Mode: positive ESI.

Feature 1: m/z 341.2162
87.0446 85 C4H7O2+
89.0602 981 C4H9O2+
90.0645 51
103.0757 999 C5H11O2+
104.0802 60
123.0917 288
133.0860 449
134.0912 59
147.1015 231 C7H15O3+
149.0709 499
150.0748 111
177.1126 72 C8H17O4+
192.0794 206
193.0822 81
193.0997 84
323.1187 57
324.1175 60
341.2159 69 precursor
Best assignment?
C15H33O8+; most likely C15H32O8 as [M+H]+. No structure assigned. Class: Organooxygen compounds. Confidence 0.80. Retention 159 s.
Ranked candidates for C15H32O8 [M+H]+: CC(O)COCCOCCOCCOCCOCCOCCO (0.08); OCCCOCCOCCOCCOCCOCCOCCO (0.05); COCCOCCOCCOCCOCCOCCOCCO (0.04); other (0.83)

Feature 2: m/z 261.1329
83.0497 90 C5H7O+
89.0237 17
89.0602 69 C4H9O2+
101.0601 34
111.0443 193 C6H7O2+
112.0475 13
113.0599 29
127.0754 67 C7H11O2+
129.0546 53 C6H9O3+
133.0860 13
137.0597 17
151.0966 13
155.0701 999
156.0735 106
173.0808 385 C8H13O4+ (loss of C4H8O2)
174.0842 38
217.1068 71 C10H17O5+ (loss of C2H4O)
261.1330 431 precursor
Annotation?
Best ion formula, uncertain: C12H21O6+. Possibly formed in the source. Confidence 0.89. Retention 160 s.

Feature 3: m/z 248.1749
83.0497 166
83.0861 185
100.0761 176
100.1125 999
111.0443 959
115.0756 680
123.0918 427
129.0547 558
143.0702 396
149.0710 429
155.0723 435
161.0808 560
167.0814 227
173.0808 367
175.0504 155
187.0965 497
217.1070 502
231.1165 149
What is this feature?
Best ion formula, uncertain: C14H22N3O+. A better scan would help confirm this. Much of the strong signal is not assigned to this ion. Retention 159 s.

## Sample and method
Source: Homo sapiens
Acquired on: Q Exactive
Preparation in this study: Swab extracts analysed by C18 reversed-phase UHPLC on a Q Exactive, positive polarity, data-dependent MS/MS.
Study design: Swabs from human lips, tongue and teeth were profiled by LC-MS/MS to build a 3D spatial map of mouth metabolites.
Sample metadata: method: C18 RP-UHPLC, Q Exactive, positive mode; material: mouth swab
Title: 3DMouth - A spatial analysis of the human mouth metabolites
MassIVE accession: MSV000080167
